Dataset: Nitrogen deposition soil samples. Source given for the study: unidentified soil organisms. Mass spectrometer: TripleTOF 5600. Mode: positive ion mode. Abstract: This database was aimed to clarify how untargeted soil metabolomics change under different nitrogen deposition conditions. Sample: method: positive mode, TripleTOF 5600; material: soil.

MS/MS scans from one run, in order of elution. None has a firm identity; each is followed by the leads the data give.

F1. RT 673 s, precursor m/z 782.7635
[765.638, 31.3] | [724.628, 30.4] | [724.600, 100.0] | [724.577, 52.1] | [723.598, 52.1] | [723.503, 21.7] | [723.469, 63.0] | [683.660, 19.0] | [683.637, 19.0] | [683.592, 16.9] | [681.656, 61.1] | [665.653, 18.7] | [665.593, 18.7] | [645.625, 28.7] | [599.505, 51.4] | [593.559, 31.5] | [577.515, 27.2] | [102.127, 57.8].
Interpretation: By mass alone: 102.127 C6H16N+.

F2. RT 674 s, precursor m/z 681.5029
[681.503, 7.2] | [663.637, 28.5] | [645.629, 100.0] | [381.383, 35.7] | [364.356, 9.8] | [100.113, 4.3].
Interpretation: The ion is C41H70NaO6+. Another ion of the same compound would help confirm this. Some main peaks are unassigned, so the spectrum may be mixed.

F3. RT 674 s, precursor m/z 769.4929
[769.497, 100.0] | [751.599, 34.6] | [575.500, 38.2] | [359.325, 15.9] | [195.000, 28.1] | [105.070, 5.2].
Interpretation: Ion formula probably C40H75NaO10P+.
Fragment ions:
  m/z 105.070 C8H9+
  m/z 769.497 C40H75NaO10P+ precursor

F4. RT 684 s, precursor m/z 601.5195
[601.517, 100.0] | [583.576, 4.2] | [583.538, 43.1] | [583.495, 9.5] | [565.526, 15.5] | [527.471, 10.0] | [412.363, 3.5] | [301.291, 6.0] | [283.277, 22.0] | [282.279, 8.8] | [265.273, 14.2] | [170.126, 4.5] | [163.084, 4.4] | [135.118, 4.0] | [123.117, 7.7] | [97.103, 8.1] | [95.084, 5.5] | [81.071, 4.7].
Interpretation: The ion is C37H70NaO4+. Another ion of the same compound would help confirm this.

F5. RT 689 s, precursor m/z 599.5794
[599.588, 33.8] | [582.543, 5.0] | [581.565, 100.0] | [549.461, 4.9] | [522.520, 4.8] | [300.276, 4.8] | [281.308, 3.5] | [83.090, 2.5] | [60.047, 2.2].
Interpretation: Formula candidates: C41H75O2+, score 0.66. The first would be C41H74O2 as [M+H]+.

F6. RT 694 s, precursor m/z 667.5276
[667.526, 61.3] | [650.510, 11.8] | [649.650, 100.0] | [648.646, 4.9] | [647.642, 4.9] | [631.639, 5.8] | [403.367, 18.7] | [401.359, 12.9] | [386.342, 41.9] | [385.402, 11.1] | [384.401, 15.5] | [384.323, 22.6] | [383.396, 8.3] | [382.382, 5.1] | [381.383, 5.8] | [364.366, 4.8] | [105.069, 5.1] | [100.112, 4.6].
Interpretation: Ion formula probably C41H72NaO5+. Another ion of the same compound would help confirm this.

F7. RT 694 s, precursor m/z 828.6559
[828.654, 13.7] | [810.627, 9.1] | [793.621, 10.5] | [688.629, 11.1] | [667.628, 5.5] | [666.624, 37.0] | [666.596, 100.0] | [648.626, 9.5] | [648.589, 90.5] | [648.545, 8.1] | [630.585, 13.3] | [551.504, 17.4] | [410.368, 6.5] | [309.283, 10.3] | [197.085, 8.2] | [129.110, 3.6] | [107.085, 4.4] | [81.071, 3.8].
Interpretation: Likely the lipid HexCer 41:2;O4 (C47H89NO10, [M+H]+).
Fragment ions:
  m/z 107.085 C8H11+
  m/z 551.504 C35H67O4+
  m/z 630.585 C41H76NO3+
  m/z 648.545 C36H74NO8+
  m/z 648.589 C41H78NO4+
  m/z 648.626 C42H82NO3+
  m/z 666.624 C45H80NO2+
  m/z 688.629 C44H82NO4+
  m/z 793.621 C47H85O9+
  m/z 828.654 C47H90NO10+ precursor

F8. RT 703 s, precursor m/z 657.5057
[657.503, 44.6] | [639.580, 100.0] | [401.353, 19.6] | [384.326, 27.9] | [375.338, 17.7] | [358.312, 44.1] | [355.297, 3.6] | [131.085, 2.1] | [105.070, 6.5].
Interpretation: The ion is C39H70NaO6+. Another ion of the same compound would help confirm this.

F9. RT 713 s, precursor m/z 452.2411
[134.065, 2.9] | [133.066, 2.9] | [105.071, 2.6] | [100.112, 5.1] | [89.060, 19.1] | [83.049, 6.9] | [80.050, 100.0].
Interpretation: By mass alone: 100.112 C6H14N+, 89.060 C4H9O2+, 80.050 C5H6N+. Possible markers: 89.060 (polyethylene glycol unit). Formula candidates: C27H34NO5+, score 0.12; C22H34N3O7+, score 0.09.

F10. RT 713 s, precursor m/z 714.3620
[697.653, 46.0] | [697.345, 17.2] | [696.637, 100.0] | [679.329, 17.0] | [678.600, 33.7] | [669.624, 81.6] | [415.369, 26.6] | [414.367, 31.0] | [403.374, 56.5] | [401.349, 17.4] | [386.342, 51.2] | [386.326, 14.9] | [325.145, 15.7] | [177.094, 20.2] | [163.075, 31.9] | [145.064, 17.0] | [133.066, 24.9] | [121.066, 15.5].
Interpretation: Mass differences fit H2O + NH3 to 679.329.

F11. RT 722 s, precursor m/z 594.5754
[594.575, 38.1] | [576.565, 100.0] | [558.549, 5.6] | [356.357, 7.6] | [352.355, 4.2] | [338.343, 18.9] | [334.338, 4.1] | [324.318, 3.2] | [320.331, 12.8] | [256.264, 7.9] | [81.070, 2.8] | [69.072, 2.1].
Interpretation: Ion formula probably C38H74NO3+. The selected precursor is its M+2 isotope peak.

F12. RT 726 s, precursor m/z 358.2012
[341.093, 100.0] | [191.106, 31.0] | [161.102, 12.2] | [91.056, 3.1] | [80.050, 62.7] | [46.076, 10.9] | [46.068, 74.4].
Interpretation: Ion formula probably C21H28NO4+. Some main peaks are unassigned, so the spectrum may be mixed.

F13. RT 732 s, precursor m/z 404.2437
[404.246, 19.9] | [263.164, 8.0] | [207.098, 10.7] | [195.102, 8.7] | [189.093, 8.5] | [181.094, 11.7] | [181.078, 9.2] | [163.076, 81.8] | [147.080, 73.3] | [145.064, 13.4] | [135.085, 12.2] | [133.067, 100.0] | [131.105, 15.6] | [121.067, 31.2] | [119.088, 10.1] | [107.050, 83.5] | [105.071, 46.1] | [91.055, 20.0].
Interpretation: Ion C23H34NO5+, likely [M+H]+ of C23H33NO5; structure open.
Fragment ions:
  m/z 91.055 C7H7+
  m/z 105.071 C8H9+
  m/z 107.050 C7H7O+
  m/z 133.067 C9H9O+
  m/z 145.064 C10H9O+
  m/z 147.080 C10H11O+
  m/z 163.076 C10H11O2+
  m/z 189.093 C12H13O2+
  m/z 195.102 C11H15O3+
  m/z 263.164 C16H23O3+
  m/z 404.246 C23H34NO5+ precursor

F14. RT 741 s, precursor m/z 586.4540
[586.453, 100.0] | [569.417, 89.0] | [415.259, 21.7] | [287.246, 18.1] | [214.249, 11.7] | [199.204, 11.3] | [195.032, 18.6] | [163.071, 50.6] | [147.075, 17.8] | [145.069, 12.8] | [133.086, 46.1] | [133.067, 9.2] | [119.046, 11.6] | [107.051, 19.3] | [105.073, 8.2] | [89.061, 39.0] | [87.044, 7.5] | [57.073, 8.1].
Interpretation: Ion formula probably C29H64NO10+.

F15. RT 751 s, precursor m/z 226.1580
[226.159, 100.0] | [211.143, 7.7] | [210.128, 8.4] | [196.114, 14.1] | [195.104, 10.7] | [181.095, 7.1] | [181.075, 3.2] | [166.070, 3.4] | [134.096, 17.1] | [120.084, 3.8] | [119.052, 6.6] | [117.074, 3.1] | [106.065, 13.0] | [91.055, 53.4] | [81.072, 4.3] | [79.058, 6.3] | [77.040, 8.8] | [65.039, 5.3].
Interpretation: Ion formula probably C16H20N+.
Fragment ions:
  m/z 65.039 C5H5+
  m/z 77.040 C6H5+
  m/z 91.055 C7H7+
  m/z 106.065 C7H8N+
  m/z 134.096 C9H12N+
  m/z 196.114 C14H14N+
  m/z 210.128 C15H16N+
  m/z 226.159 C16H20N+ precursor

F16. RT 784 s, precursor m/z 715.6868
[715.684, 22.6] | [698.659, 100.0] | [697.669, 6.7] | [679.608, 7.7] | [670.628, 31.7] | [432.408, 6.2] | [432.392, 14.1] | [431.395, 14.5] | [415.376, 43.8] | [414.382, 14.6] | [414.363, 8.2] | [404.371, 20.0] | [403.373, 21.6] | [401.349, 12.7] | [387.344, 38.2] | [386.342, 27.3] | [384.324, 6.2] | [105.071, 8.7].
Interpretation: Ion formula probably C46H88N3O2+. The selected precursor is its M+1 isotope peak.

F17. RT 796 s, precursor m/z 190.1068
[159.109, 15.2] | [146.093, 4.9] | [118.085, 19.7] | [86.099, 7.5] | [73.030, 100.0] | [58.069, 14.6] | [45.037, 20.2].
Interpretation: By mass alone: 118.085 C5H12NO2+, 73.030 C3H5O2+. Formula candidates: C8H16NO4+, score 0.43.

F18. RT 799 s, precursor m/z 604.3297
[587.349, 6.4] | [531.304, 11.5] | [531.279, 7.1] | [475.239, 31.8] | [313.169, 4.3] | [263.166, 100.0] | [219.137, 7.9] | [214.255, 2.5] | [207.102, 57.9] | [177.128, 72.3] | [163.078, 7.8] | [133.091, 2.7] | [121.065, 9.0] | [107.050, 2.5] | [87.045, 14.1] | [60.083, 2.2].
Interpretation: By mass alone: 87.045 C4H7O2+. Formula candidates: C36H46NO7+, score 0.16.

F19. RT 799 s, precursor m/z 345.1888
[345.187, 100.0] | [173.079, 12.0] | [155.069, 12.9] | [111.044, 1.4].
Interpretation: Ion C15H30NaO7+, likely [M+Na]+ of C15H30O7; structure open. Another ion of the same compound would help confirm this.
Fragment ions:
  m/z 111.044 C6H7O2+
  m/z 155.069 C6H12NaO3+
  m/z 173.079 C6H14NaO4+
  m/z 345.187 C15H30NaO7+ precursor

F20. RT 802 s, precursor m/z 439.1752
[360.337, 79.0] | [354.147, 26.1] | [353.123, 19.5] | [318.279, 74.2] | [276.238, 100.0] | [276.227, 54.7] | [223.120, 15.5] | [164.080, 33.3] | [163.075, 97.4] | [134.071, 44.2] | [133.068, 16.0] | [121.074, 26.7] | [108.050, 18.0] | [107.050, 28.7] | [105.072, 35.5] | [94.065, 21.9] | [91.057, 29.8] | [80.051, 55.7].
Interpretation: By mass alone: 80.051 C5H6N+.

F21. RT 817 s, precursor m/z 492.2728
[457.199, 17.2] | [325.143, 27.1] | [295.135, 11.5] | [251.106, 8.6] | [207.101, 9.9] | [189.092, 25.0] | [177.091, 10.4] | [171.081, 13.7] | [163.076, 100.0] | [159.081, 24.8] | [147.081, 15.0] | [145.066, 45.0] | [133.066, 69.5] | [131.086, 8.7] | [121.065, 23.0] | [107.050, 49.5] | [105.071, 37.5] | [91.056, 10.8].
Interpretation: By mass alone: 131.086 C10H11+, 105.071 C8H9+.

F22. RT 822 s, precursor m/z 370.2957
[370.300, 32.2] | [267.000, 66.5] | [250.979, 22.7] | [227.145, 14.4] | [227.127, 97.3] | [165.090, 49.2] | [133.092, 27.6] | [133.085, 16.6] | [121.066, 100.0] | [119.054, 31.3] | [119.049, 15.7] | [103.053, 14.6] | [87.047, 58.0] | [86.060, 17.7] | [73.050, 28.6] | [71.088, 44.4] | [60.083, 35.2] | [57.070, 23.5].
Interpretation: By mass alone: 86.060 C4H8NO+, 57.070 C4H9+.

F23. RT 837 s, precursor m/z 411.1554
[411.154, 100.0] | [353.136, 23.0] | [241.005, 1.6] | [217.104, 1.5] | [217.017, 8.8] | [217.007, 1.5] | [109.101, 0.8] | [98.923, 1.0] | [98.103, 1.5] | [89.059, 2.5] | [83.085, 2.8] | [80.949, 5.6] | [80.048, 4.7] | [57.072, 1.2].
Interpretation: By mass alone: 89.059 C4H9O2+, 83.085 C6H11+.

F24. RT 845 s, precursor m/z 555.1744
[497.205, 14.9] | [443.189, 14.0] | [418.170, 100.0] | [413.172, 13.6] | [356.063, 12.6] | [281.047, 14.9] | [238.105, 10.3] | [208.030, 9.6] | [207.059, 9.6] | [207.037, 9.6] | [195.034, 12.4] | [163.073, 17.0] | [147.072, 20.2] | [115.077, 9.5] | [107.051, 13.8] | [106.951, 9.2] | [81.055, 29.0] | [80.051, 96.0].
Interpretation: By mass alone: 115.077 C6H11O2+, 80.051 C5H6N+.

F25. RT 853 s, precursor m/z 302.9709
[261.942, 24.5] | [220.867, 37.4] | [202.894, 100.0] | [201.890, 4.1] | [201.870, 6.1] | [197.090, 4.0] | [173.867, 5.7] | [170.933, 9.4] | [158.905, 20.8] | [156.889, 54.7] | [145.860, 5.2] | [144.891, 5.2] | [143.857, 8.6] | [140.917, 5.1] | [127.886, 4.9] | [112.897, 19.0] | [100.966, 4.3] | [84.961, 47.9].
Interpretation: Likely inorganic or metal-containing ion.
